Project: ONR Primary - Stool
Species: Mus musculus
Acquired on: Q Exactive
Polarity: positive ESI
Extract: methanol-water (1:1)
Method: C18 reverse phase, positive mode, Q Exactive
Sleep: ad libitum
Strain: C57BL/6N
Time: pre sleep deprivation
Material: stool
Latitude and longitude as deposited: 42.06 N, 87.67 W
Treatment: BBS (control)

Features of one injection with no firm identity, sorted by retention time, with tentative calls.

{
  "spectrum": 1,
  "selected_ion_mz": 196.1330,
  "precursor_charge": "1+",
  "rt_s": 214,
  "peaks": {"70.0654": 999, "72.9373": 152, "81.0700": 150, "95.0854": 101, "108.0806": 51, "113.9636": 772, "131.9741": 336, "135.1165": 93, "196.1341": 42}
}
Composition C11H18NO2+; not identified further.

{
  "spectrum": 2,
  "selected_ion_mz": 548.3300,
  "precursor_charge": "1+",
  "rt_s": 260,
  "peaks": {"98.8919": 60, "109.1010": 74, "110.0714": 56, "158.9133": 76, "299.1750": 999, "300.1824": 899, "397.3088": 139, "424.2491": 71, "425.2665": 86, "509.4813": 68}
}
Ion formula probably C32H43N4O4+. The selected precursor is its M+1 isotope peak.

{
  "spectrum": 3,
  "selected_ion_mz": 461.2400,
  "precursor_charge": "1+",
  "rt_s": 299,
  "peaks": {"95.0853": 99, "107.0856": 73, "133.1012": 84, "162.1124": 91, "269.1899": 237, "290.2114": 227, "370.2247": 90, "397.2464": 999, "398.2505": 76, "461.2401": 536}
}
By mass alone: 162.1124 C7H16NO3+, 133.1012 C10H13+, 107.0856 C8H11+, 95.0853 C7H11+.

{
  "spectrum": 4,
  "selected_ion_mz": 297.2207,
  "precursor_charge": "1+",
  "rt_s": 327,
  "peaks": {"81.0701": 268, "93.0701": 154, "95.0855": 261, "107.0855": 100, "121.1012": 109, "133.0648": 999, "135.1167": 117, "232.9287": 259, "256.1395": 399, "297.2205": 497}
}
Ion formula probably C21H29O+.
Peaks:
- 81.0701 C6H9+
- 93.0701 C7H9+
- 95.0855 C7H11+
- 107.0855 C8H11+
- 121.1012 C9H13+
- 133.0648 C9H9O+
- 135.1167 C10H15+
- 297.2205 C21H29O+ (precursor)

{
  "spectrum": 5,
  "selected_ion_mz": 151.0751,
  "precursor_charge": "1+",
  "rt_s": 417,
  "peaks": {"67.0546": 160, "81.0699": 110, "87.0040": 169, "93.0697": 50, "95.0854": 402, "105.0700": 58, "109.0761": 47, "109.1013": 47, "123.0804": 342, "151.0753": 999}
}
Composition C9H11O2+; not identified further. This scan alone may not settle the call.
Peaks:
- 67.0546 C5H7+ (loss of C4H4O2)
- 81.0699 C6H9+ (loss of C3H2O2)
- 93.0697 C7H9+ (loss of C2H2O2)
- 95.0854 C7H11+ (loss of C2O2)
- 105.0700 C8H9+ (loss of CH2O2)
- 123.0804 C8H11O+ (loss of CO)
- 151.0753 C9H11O2+ (precursor)
